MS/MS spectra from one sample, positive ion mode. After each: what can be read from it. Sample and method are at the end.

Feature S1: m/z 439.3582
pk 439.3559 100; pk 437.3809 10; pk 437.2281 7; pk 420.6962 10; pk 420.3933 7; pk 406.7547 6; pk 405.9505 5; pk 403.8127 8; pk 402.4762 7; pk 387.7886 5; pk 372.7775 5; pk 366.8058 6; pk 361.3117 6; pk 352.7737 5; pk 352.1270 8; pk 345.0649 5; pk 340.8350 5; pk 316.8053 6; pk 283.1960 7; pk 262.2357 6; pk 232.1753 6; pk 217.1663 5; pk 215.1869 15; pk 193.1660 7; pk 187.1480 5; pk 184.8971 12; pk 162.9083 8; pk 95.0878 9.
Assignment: Tentative composition C30H47O2+. This scan alone may not settle the call. RT 11.1 min.

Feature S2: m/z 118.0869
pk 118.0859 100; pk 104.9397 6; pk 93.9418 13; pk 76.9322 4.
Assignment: Tentative composition C5H12NO2+. RT 11.2 min.

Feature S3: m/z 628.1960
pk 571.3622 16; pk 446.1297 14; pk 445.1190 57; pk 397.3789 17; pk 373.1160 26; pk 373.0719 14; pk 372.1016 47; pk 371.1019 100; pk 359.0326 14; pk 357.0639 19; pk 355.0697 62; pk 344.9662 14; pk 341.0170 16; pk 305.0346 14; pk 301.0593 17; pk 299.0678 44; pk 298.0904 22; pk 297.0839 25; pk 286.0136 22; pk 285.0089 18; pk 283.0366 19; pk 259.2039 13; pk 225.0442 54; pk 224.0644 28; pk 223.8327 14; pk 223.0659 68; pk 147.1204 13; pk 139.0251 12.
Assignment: Likely siloxane background ion. This scan alone may not settle the call. Estimated probability 0.93. RT 11.1 min.

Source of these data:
Organism or sample type: Citrus sinensis
Mass spectrometer: maXis 4G
Preparation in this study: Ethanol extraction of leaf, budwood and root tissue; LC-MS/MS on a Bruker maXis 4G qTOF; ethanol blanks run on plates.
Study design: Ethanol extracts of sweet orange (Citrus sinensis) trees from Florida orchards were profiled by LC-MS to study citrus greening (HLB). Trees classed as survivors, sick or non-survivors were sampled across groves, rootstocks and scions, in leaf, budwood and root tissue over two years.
Sample metadata: extract: ethanol; health: Survivor; strain: Hamlin scion; material: Budwood; setting: orchard grove; disease rating: 1; genotype: rootstock Swingle
Project: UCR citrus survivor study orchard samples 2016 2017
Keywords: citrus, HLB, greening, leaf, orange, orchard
